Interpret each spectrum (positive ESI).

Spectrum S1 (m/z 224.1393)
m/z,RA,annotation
58.065,0.04,C3H8N+
70.065,0.05,C4H8N+
72.081,0.03,
81.045,0.76,C4H5N2+
84.081,0.16,C5H10N+
86.097,0.08,C5H12N+
93.070,0.07,C7H9+
113.964,0.11,
120.081,0.17,C8H10N+
121.065,0.06,C8H9O+
122.071,1.00,C6H8N3+
129.102,0.13,C6H13N2O+ (C5H5NO lost)
131.974,0.05,
137.964,0.02,
140.082,0.21,C6H10N3O+ (C5H8O lost)
141.959,0.07,
147.080,0.03,
155.975,0.22,
156.982,0.06,
159.969,0.07,
161.096,0.04,
165.055,0.08,
177.956,0.14,
178.086,0.04,
179.070,0.04,
189.091,0.04,
200.972,0.16,
224.141,0.99,C11H18N3O2+ (precursor)
Interpretation: Best ion formula, uncertain: C11H18N3O2+. Retention time: 2.4 min.

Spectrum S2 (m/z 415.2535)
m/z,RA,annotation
70.065,0.47,C4H8N+
72.081,0.30,C4H10N+
84.044,0.11,C4H6NO+
84.081,0.34,C5H10N+
86.096,0.70,C5H12N+
87.044,0.10,C4H7O2+
87.055,0.08,C3H7N2O+
89.060,1.00,C4H9O2+
102.055,0.05,C4H8NO2+
110.071,0.14,C5H8N3+
112.087,0.12,C5H10N3+
116.071,0.23,C5H10NO2+
120.081,0.14,C8H10N+
123.117,0.05,C9H15+
129.102,0.25,C6H13N2O+
130.049,0.04,C5H8NO3+
130.086,0.10,C6H12NO2+
133.086,0.64,C6H13O3+
136.076,0.13,C8H10NO+
145.050,0.04,
158.118,0.05,C8H16NO2+
166.086,0.05,C9H12NO2+
177.112,0.08,C8H17O4+
180.101,0.04,
201.123,0.10,C9H17N2O3+
202.107,0.29,C9H16NO4+
223.108,0.20,C11H15N2O3+
268.127,0.28,
Interpretation: Best ion formula, uncertain: C19H35N4O6+. Retention time: 2.7 min.

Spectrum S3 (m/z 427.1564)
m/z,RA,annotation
57.070,0.03,
70.065,0.24,C4H8N+
72.081,0.17,C4H10N+
74.060,0.03,
84.044,0.08,C4H6NO+
84.081,0.32,C5H10N+
86.060,0.03,
86.096,0.24,C5H12N+
87.044,0.03,
89.060,0.11,C4H9O2+
102.055,0.03,
110.071,0.09,C5H8N3+
116.071,0.10,C5H10NO2+
120.081,0.16,C8H10N+
121.064,0.07,C8H9O+
122.071,0.07,C6H8N3+
129.102,0.16,C6H13N2O+
130.086,0.03,
133.086,0.04,
134.081,0.04,
136.062,0.12,C5H6N5+
136.076,0.09,C8H10NO+
150.077,1.00,C6H8N5+
162.041,0.06,C6H4N5O+
164.070,0.05,C9H10NO2+
213.123,0.03,
295.114,0.32,
315.181,0.03,
Interpretation: Ion C16H23N6O8+, likely [M+H]+ of C16H22N6O8; structure open. A better scan would help confirm this. Retention time: 2.4 min.
Chance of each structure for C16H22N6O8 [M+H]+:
- COC(=O)C(NC(=O)Nc1ncnc2c1ncn2C1OC(CO)C(O)C1O)C(C)O (in silico) 12%
- CCC(O)C(NC(=O)Nc1ncnc2c1ncn2C1OC(CO)C(O)C1O)C(=O)O 5%
- CC(O)C(C(=O)O)N(C)C(=O)Nc1ncnc2c1ncn2C1OC(CO)C(O)C1O (in silico) 3%
- not listed 80%

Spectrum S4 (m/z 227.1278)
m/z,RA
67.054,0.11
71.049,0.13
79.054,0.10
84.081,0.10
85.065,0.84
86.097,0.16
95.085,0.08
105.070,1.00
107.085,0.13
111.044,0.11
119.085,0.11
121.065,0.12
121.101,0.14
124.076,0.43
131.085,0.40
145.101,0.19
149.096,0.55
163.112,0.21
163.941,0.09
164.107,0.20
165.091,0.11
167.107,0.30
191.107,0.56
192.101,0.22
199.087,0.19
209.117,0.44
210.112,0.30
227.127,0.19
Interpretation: Losses from the precursor: H2O to 209.117, 2 H2O to 191.107, C2H4O2 to 167.107, CH2O2 + H2O to 163.112. By mass alone: 163.112 C11H15O+, 149.096 C10H13O+, 121.101 C9H13+, 119.085 C9H11+, 111.044 C6H7O2+, 107.085 C8H11+, 105.070 C8H9+, 95.085 C7H11+, 86.097 C5H12N+, 85.065 C5H9O+, 84.081 C5H10N+, 79.054 C6H7+, 71.049 C4H7O+, 67.054 C5H7+. Retention time: 2.6 min.

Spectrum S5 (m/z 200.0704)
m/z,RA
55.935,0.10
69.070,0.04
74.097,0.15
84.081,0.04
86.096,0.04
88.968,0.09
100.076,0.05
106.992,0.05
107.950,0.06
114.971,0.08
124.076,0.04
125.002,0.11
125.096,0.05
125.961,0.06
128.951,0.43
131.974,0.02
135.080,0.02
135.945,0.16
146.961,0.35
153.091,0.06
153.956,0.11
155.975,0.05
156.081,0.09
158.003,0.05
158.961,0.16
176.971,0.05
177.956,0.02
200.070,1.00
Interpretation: Losses from the precursor: CO2 to 156.081. By mass alone: 156.081 C11H10N+, 135.080 C9H11O+, 124.076 C7H10NO+, 74.097 C4H12N+, 69.070 C5H9+. Retention time: 2.6 min.

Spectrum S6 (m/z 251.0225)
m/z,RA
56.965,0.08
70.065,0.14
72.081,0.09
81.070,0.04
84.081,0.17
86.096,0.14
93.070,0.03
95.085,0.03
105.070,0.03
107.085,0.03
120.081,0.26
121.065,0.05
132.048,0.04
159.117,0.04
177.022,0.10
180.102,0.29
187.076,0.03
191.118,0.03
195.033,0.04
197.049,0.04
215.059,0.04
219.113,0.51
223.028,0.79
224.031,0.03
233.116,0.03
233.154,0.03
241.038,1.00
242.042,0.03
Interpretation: Losses from the precursor: CO to 223.028. Retention time: 2.4 min.

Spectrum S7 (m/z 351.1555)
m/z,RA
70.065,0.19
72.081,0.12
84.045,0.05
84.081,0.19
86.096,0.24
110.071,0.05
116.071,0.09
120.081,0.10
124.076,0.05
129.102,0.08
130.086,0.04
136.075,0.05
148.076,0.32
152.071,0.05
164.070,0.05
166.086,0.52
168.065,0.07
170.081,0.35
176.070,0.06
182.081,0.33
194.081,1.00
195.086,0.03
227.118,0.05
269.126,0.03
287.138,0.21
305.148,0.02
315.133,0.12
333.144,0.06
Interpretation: Losses from the precursor: C8H13NO5 to 148.076. Tentative formulas, best first: C17H23N2O6+ 0.70. Top candidate: [M+H]+ of C17H22N2O6. Under C17H23N2O6+: assigned ions: 333.144 C17H21N2O5+, 315.133 C17H19N2O4+, 287.138 C16H19N2O3+, 227.118 C14H15N2O+, 194.081 C10H12NO3+, 182.081 C9H12NO3+, 176.070 C10H10NO2+, 170.081 C8H12NO3+, 168.065 C8H10NO3+, 166.086 C9H12NO2+, 164.070 C9H10NO2+, 152.071 C8H10NO2+, 148.076 C9H10NO+, 136.075 C8H10NO+, 130.086 C6H12NO2+, 129.102 C6H13N2O+, 124.076 C7H10NO+, 120.081 C8H10N+, 116.071 C5H10NO2+, 86.096 C5H12N+, 84.081 C5H10N+, 84.045 C4H6NO+, 72.081 C4H10N+, 70.065 C4H8N+. Retention time: 2.6 min.

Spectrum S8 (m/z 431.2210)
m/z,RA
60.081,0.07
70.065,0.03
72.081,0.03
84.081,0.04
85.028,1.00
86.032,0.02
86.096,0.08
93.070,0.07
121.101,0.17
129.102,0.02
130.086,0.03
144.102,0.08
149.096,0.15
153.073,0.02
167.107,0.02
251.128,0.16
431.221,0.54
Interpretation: Tentative formulas, best first: C20H35N2O6S+ 0.55. Top candidate: [M+H]+ of C20H34N2O6S. Under C20H35N2O6S+: main product ions: 251.128 C14H19O4+, 149.096 C10H13O+, 144.102 C7H14NO2+, 121.101 C9H13+, 93.070 C7H9+, 86.096 C5H12N+, 85.028 C4H5O2+, 84.081 C5H10N+, 60.081 C3H10N+. Retention time: 2.4 min.

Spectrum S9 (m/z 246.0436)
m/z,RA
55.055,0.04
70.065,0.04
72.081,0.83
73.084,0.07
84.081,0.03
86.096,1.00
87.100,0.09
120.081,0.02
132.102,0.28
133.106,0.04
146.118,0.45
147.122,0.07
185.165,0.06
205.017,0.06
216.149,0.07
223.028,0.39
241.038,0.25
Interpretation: By mass alone: 72.081 C4H10N+. Retention time: 2.6 min.

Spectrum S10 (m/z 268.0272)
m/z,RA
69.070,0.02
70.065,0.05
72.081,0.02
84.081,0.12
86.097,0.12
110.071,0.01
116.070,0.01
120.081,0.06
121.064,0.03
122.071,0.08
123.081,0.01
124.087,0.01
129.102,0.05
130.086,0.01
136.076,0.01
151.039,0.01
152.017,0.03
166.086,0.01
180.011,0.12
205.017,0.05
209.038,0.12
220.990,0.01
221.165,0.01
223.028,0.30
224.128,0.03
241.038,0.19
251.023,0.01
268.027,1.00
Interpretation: No annotation. Retention time: 2.6 min.

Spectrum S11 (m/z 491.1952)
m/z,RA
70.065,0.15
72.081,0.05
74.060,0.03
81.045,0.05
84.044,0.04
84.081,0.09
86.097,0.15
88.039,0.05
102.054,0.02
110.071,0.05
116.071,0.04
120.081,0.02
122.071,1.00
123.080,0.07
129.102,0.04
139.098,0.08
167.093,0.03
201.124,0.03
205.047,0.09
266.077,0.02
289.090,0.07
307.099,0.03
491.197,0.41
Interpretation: By mass alone: 139.098 C6H11N4+, 122.071 C6H8N3+, 86.097 C5H12N+, 84.081 C5H10N+, 72.081 C4H10N+, 70.065 C4H8N+. Retention time: 2.6 min.

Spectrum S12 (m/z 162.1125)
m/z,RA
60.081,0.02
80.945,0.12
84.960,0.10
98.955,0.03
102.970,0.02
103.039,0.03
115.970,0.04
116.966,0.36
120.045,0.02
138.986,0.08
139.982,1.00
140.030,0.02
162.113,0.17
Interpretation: Composition C7H16NO3+; not identified further. Some main peaks are unassigned, so the spectrum may be mixed. Retention time: 2.4 min.

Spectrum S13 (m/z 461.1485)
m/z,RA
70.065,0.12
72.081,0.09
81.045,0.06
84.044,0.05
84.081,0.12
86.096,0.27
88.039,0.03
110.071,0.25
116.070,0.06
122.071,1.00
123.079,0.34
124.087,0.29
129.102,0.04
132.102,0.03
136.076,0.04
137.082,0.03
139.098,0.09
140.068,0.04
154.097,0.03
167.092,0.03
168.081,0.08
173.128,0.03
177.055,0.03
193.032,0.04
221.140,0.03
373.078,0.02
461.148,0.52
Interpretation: Tentative formulas, best first: C19H19F2N8O4+ 0.65; C21H25N4O6S+ 0.31. Top candidate: [M+H]+ of C19H18F2N8O4. Under C19H19F2N8O4+: fragments: 139.098 C6H11N4+, 136.076 C8H10NO+, 129.102 C6H13N2O+, 124.087 C6H10N3+, 122.071 C6H8N3+, 116.070 C5H10NO2+, 110.071 C5H8N3+, 86.096 C5H12N+, 84.081 C5H10N+, 84.044 C4H6NO+, 81.045 C4H5N2+, 72.081 C4H10N+, 70.065 C4H8N+. Retention time: 2.5 min.

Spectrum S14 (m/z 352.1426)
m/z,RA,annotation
70.065,0.14,C4H8N+
72.081,0.17,C4H10N+
74.006,0.07,C2H4NS+
84.045,0.05,C4H6NO+
84.081,0.14,C5H10N+
86.096,0.32,C5H12N+
88.039,0.06,C3H6NO2+
116.071,0.05,C5H10NO2+
120.011,1.00,C3H6NO2S+
120.080,0.09,C8H10N+
129.102,0.09,
132.102,0.09,C6H14NO2+
136.076,0.75,C8H10NO+
149.096,0.07,C10H13O+
164.071,0.05,C9H10NO2+
168.065,0.04,
170.081,0.27,C8H12NO3+
182.081,0.26,C9H12NO3+
183.085,0.05,
193.097,0.82,
194.100,0.05,
221.092,0.12,
252.105,0.15,C13H18NO2S+
270.116,0.06,C13H20NO3S+ (CH6O4 lost)
271.099,0.04,
288.126,0.05,C13H22NO4S+ (CH2O2 + H2O lost)
298.110,0.10,C14H20NO4S+ (3 H2O lost)
334.131,0.13,C14H24NO6S+ (H2O lost)
Interpretation: Best ion formula, uncertain: C14H26NO7S+. Retention time: 2.4 min.

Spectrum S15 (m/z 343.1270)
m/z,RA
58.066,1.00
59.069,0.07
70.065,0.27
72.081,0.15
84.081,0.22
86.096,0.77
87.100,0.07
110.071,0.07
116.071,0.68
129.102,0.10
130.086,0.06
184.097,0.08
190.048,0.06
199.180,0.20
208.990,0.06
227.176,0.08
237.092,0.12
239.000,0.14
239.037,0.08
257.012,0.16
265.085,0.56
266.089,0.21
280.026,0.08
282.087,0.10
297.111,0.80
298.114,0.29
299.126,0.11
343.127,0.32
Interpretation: By mass alone: 129.102 C6H13N2O+, 116.071 C5H10NO2+, 110.071 C5H8N3+, 86.096 C5H12N+, 84.081 C5H10N+, 72.081 C4H10N+, 70.065 C4H8N+, 58.066 C3H8N+. Tentative formulas, best first: C18H19N2O5+ 0.30. Retention time: 2.6 min.

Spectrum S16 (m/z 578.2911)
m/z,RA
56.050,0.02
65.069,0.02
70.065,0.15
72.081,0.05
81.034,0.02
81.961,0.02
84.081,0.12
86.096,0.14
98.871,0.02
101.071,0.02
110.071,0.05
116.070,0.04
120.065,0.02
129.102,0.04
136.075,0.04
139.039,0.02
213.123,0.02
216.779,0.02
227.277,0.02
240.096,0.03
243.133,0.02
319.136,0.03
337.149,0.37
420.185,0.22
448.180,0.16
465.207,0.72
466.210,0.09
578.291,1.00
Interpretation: By mass alone: 129.102 C6H13N2O+, 116.070 C5H10NO2+, 110.071 C5H8N3+, 86.096 C5H12N+, 84.081 C5H10N+, 72.081 C4H10N+, 70.065 C4H8N+. Tentative formulas, best first: C25H44N3O12+ 0.40. Retention time: 2.4 min.

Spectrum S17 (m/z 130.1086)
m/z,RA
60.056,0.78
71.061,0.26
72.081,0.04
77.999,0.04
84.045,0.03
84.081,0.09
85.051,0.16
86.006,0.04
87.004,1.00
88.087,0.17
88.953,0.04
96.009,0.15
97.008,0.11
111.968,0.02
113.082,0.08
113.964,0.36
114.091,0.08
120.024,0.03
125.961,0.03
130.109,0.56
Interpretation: Ion C4H12N5+, likely [M+H]+ of C4H11N5; structure open. Retention time: 2.6 min.

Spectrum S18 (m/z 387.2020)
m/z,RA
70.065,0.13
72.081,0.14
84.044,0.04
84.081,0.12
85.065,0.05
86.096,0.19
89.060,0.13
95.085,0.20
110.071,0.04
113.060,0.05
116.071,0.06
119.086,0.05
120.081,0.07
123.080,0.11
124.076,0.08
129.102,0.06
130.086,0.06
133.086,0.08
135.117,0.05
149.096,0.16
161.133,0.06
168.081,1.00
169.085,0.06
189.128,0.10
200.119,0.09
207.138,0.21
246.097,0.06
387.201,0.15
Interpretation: Losses from the precursor: C6H12O6 to 207.138. By mass alone: 161.133 C12H17+, 149.096 C10H13O+, 133.086 C6H13O3+, 129.102 C6H13N2O+, 124.076 C7H10NO+, 123.080 C8H11O+, 120.081 C8H10N+, 116.071 C5H10NO2+, 95.085 C7H11+, 89.060 C4H9O2+, 86.096 C5H12N+, 84.081 C5H10N+, 72.081 C4H10N+, 70.065 C4H8N+. Tentative formulas, best first: C20H27N4O4+ 0.49. Retention time: 2.5 min.

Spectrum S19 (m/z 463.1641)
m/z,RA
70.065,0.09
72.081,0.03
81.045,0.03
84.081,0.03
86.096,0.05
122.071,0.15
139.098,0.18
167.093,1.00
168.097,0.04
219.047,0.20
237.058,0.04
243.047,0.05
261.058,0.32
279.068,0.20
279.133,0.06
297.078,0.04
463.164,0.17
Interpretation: By mass alone: 167.093 C7H11N4O+, 139.098 C6H11N4+, 122.071 C6H8N3+, 70.065 C4H8N+. Tentative formulas, best first: C21H27N4O6S+ 0.34. Retention time: 2.7 min.

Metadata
Organism or sample type: Homo sapiens
Instrument: Q Exactive
Method: C18 RP UHPLC positive, Q Exactive
Material: stool
Treatment: stored dry (no buffer)
Title: Neurogerm Core buffer-stored samples.
